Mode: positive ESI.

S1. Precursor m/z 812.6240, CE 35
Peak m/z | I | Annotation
88.8770 | 10 | 
89.0598 | 18 | 
91.0544 | 18 | C7H7+
93.0699 | 22 | C7H9+
95.0855 | 35 | C7H11+
97.1014 | 11 | C7H13+
98.8633 | 10 | 
101.8892 | 10 | 
105.0696 | 13 | C8H9+
109.1015 | 30 | C8H13+
119.0854 | 18 | C9H11+
120.1606 | 13 | 
125.0962 | 45 | C8H13O+
133.0864 | 27 | 
135.0805 | 18 | C9H11O+
184.0728 | 17 | C9H12O4+•
189.1124 | 49 | C9H17O4+
199.0804 | 17 | C6H15O7+
227.1279 | 100 | C12H19O4+
259.2067 | 28 | C18H27O+
277.2164 | 72 | C18H29O2+
447.3121 | 24 | 
483.3686 | 84 | C28H51O6+
503.3390 | 56 | 
507.4049 | 44 | C31H55O5+
509.3878 | 22 | 
521.3484 | 89 | 
539.3555 | 30 | 
589.4830 | 84 | C37H65O5+
637.4659 | 42 | C37H65O8+
677.4973 | 49 | 
759.5778 | 51 | C46H79O8+
777.5803 | 29 | 
Assignment: Ion C46H86NO10+, likely [M+NH4]+ of C46H82O10; structure open. Estimated probability 0.78. Retention time: 4.7 min.

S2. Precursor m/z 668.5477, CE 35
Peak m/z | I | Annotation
81.0699 | 20 | C6H9+
83.0856 | 14 | C6H11+
85.1012 | 22 | C6H13+
87.0440 | 19 | C4H7O2+
89.0597 | 100 | 
90.0632 | 10 | 
91.0542 | 6 | C7H7+
93.0699 | 9 | C7H9+
95.0855 | 13 | C7H11+
97.1014 | 8 | C7H13+
107.0857 | 7 | C8H11+
109.1012 | 20 | C8H13+
111.1171 | 5 | C8H15+
117.0910 | 7 | C6H13O2+
119.0857 | 9 | C9H11+
121.1015 | 6 | C9H13+
133.0861 | 63 | 
135.1169 | 5 | C10H15+
155.1068 | 6 | C9H15O2+
173.1173 | 6 | C9H17O3+
177.1123 | 17 | 
182.1147 | 5 | 
199.1256 | 8 | 
227.1276 | 6 | C12H19O4+
229.1440 | 13 | C12H21O4+
269.1751 | 5 | C15H25O4+
277.2176 | 7 | 
293.2115 | 7 | C18H29O3+
337.9616 | 5 | 
339.2905 | 54 | C21H39O3+
345.2346 | 6 | 
351.2538 | 8 | C21H35O4+
493.3900 | 91 | C30H53O5+
533.4213 | 24 | 
615.5009 | 19 | C39H67O5+
633.5075 | 13 | C39H69O6+
Assignment: Best ion formula, uncertain: C39H74NO7+. Estimated probability 0.52. The spectrum may be mixed. Retention time: 4.7 min.

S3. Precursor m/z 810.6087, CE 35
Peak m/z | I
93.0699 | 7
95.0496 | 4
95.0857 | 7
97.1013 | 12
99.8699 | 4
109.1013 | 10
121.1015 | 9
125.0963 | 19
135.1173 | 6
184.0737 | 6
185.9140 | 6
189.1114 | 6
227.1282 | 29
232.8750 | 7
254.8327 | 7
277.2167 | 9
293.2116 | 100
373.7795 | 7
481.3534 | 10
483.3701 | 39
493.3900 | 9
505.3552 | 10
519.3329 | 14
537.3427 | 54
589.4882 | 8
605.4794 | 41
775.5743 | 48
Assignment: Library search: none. Formula: undetermined. By mass alone: 135.1173 C10H15+, 125.0963 C8H13O+, 121.1015 C9H13+, 109.1013 C8H13+, 97.1013 C7H13+, 95.0857 C7H11+, 93.0699 C7H9+. Retention time: 4.7 min.

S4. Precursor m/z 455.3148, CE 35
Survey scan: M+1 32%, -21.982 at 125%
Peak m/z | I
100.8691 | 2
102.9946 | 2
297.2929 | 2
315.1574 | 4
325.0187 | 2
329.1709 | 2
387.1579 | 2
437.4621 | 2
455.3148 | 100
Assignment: Ion formula C27H44NaO4+; adduct and structure open. This ion alone may not settle the call. Retention time: 4.7 min.

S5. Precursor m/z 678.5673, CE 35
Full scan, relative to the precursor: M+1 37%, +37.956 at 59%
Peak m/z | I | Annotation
89.0598 | 19 | 
93.0697 | 22 | C7H9+
130.9036 | 19 | 
170.0720 | 20 | C12H10O+•
212.2716 | 19 | 
243.2114 | 22 | C18H27+
261.2221 | 29 | C18H29O+
275.8415 | 20 | 
335.2594 | 38 | C21H35O3+
337.2733 | 20 | C21H37O3+
337.9944 | 19 | 
340.3637 | 25 | 
425.7623 | 18 | 
426.7294 | 19 | 
568.7056 | 20 | 
597.4877 | 46 | C39H65O4+
615.4971 | 100 | C39H67O5+
Assignment: Best ion formula, uncertain: C41H76NO6+. Estimated probability 0.53. Retention time: 4.7 min.

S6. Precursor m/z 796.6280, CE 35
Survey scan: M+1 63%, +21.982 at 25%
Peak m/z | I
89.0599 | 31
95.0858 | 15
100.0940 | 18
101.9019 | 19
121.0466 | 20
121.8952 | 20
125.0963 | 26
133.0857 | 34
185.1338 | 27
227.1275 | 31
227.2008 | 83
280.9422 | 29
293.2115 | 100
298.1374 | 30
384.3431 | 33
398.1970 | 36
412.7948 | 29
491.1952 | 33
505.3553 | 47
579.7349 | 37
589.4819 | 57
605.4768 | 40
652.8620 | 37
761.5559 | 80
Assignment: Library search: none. Formula: undetermined. By mass alone: 125.0963 C8H13O+, 95.0858 C7H11+, 89.0599 C4H9O2+. Possible markers: 89.0599 (polyethylene glycol unit). Retention time: 4.7 min.

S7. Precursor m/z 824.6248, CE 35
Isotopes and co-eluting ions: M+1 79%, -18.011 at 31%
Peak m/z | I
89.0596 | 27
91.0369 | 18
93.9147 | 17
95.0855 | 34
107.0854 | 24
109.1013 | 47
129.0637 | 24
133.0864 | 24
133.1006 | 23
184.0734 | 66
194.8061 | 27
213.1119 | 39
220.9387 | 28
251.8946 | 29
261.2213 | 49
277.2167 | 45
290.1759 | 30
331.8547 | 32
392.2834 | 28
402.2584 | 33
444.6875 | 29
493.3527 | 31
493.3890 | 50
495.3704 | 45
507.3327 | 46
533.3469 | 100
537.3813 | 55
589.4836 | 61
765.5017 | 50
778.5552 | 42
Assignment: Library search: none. Formula: undetermined. By mass alone: 109.1013 C8H13+, 107.0854 C8H11+, 95.0855 C7H11+, 89.0596 C4H9O2+. Possible markers: 89.0596 (polyethylene glycol unit). Retention time: 4.7 min.

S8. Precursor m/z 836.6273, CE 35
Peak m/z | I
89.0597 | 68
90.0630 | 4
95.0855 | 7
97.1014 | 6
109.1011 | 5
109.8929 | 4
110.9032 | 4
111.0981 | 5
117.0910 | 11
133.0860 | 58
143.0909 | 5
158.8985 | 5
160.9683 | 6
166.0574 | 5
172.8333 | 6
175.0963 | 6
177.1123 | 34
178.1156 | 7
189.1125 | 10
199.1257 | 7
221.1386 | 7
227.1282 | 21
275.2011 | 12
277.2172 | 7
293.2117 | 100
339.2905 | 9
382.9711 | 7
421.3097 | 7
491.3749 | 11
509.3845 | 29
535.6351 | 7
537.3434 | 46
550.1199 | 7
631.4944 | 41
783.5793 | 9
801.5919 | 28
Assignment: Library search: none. Formula: undetermined. By mass alone: 117.0910 C6H13O2+, 97.1014 C7H13+, 95.0855 C7H11+, 89.0597 C4H9O2+. Possible markers: 89.0597 (polyethylene glycol unit). The spectrum may be mixed. Retention time: 4.7 min.

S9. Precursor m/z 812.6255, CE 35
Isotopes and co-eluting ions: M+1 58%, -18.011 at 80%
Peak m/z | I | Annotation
93.0698 | 7 | C7H9+
95.0855 | 19 | C7H11+
97.1012 | 20 | C7H13+
107.0855 | 13 | C8H11+
109.1012 | 18 | C8H13+
121.1012 | 7 | C9H13+
125.0962 | 31 | C8H13O+
133.1013 | 9 | 
147.1170 | 7 | C11H15+
151.1119 | 8 | C10H15O+
163.1120 | 7 | C11H15O+
171.1018 | 10 | C9H15O3+
189.1124 | 36 | C9H17O4+
227.1281 | 100 | C12H19O4+
259.2060 | 11 | C18H27O+
277.2164 | 39 | C18H29O2+
293.2111 | 12 | C18H29O3+
294.2154 | 7 | 
313.2739 | 21 | C19H37O3+
351.2542 | 8 | C21H35O4+
381.2284 | 16 | C21H33O6+
399.2390 | 14 | C21H35O7+
421.2605 | 30 | 
439.2709 | 20 | C24H39O7+
467.3751 | 19 | C28H51O5+
483.3695 | 81 | C28H51O6+
503.3379 | 16 | 
507.4054 | 13 | C31H55O5+
521.3484 | 70 | 
589.4840 | 42 | C37H65O5+
637.4692 | 22 | C37H65O8+
659.4902 | 11 | 
677.5002 | 34 | 
741.5656 | 9 | C46H77O7+
759.5784 | 32 | C46H79O8+
777.5836 | 18 | 
Assignment: Best ion formula, uncertain: C46H86NO10+. Estimated probability 0.83. Retention time: 4.7 min.

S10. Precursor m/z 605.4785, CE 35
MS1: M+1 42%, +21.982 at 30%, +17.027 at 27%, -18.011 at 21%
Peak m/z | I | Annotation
79.0543 | 2 | C6H7+
81.0698 | 2 | C6H9+
91.1190 | 2 | 
94.0519 | 2 | 
117.0015 | 2 | 
119.0851 | 3 | C9H11+
131.0966 | 2 | 
151.1119 | 2 | C10H15O+
153.1118 | 2 | 
159.1068 | 2 | 
177.1277 | 3 | C12H17O+
179.1435 | 3 | C12H19O+
277.2171 | 9 | C18H29O2+
311.2586 | 8 | C19H35O3+
321.2393 | 2 | 
351.2540 | 4 | C21H35O4+
371.9617 | 2 | 
418.1175 | 2 | 
439.3428 | 2 | C26H47O5+
440.3465 | 3 | 
501.4485 | 3 | 
560.9872 | 2 | 
587.4684 | 20 | C37H63O5+
605.4771 | 100 | precursor
Assignment: Best ion formula, uncertain: C37H65O6+. This scan alone may not settle the call. Estimated probability 0.83. Retention time: 4.7 min.

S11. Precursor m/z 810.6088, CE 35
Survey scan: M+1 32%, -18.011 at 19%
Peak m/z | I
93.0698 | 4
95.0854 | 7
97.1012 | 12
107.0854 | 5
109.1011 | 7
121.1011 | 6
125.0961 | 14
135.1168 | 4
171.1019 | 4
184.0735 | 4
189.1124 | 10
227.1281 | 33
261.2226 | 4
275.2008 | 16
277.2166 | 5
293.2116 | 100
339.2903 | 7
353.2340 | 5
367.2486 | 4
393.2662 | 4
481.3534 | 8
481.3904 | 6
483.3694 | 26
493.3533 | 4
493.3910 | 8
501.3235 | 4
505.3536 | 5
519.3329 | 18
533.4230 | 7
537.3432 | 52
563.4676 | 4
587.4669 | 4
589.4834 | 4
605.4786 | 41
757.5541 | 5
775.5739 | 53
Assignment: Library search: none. Formula: undetermined. By mass alone: 125.0961 C8H13O+, 121.1011 C9H13+, 109.1011 C8H13+, 107.0854 C8H11+, 97.1012 C7H13+, 95.0854 C7H11+. Retention time: 4.8 min.

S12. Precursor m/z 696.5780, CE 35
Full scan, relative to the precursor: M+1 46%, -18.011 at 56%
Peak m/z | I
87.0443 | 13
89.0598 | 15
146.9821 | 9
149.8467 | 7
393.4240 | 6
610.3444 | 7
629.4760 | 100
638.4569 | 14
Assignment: Best ion formula, uncertain: C41H78NO7+. This scan alone may not settle the call. Some main peaks are unassigned, so the spectrum may be mixed. Retention time: 4.8 min.

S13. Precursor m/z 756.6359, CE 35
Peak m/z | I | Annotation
85.1012 | 6 | C6H13+
87.0440 | 18 | C4H7O2+
89.0597 | 100 | 
93.0698 | 7 | C7H9+
95.0855 | 14 | C7H11+
97.1012 | 8 | C7H13+
109.1013 | 6 | C8H13+
113.0595 | 6 | C6H9O2+
117.0913 | 10 | C6H13O2+
125.0963 | 9 | C8H13O+
133.0859 | 77 | 
134.0892 | 11 | 
136.0431 | 8 | 
144.9576 | 7 | 
177.1122 | 46 | 
193.9694 | 8 | 
197.0668 | 11 | 
203.1278 | 9 | C10H19O4+
221.1385 | 14 | 
227.1280 | 11 | C12H19O4+
229.1448 | 11 | 
237.0332 | 10 | 
339.2907 | 21 | C21H39O3+
351.2526 | 18 | C21H35O4+
395.8743 | 10 | 
441.3225 | 14 | C25H45O6+
469.3536 | 17 | C27H49O6+
493.3523 | 11 | 
493.3914 | 20 | 
522.8867 | 10 | 
533.4209 | 33 | 
547.4723 | 12 | 
615.4973 | 13 | 
703.5513 | 15 | 
Assignment: Best ion formula, uncertain: C44H86NO8+. This scan alone may not settle the call. Estimated probability 0.78. The spectrum may be mixed. Retention time: 4.8 min.

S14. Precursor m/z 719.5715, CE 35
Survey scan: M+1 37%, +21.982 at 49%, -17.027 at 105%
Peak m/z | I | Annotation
86.0970 | 9 | C5H12N+
89.0604 | 2 | 
125.0008 | 5 | C2H6O4P+
184.0749 | 100 | C12H10NO+
465.3496 | 6 | 
Assignment: Ion C39H80N2O7P+, likely [M+H]+ of C39H79N2O7P; structure open. Estimated probability 0.89. Retention time: 4.8 min.

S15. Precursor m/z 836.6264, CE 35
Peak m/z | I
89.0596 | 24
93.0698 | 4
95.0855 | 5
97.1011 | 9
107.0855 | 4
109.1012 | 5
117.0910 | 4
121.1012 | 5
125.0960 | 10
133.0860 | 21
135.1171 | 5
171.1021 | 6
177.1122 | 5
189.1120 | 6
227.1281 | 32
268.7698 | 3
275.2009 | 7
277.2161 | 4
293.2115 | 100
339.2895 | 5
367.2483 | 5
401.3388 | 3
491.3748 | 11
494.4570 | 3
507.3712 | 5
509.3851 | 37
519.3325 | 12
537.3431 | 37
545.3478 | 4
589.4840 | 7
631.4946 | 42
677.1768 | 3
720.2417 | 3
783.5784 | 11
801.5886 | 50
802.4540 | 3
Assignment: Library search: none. Formula: undetermined. Losses from the precursor: H2O + NH3 to 801.5886. By mass alone: 171.1021 C9H15O3+, 125.0960 C8H13O+, 97.1011 C7H13+, 95.0855 C7H11+, 89.0596 C4H9O2+. Possible markers: 89.0596 (polyethylene glycol unit). The spectrum may be mixed. Retention time: 4.8 min.

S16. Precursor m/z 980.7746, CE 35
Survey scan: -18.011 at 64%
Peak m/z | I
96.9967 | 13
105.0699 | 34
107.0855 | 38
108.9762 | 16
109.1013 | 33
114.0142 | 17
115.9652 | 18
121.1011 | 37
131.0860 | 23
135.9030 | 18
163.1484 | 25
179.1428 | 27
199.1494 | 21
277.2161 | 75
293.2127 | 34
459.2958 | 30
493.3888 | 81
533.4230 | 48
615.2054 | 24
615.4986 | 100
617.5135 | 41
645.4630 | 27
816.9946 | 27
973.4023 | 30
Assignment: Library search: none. Formula: undetermined. By mass alone: 163.1484 C12H19+, 131.0860 C10H11+, 121.1011 C9H13+, 109.1013 C8H13+, 107.0855 C8H11+, 105.0699 C8H9+. Retention time: 4.8 min.

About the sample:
Organism: Homo sapiens
Instrument: Obitrap ID-X Tribrid
Run details: time: 2-10 days (fresh, pre-placement); material: tibial bone; decomposition stage: Fresh; clinical group: deceased body donor; method: reversed-phase C18, positive ESI, lipidomics
Project: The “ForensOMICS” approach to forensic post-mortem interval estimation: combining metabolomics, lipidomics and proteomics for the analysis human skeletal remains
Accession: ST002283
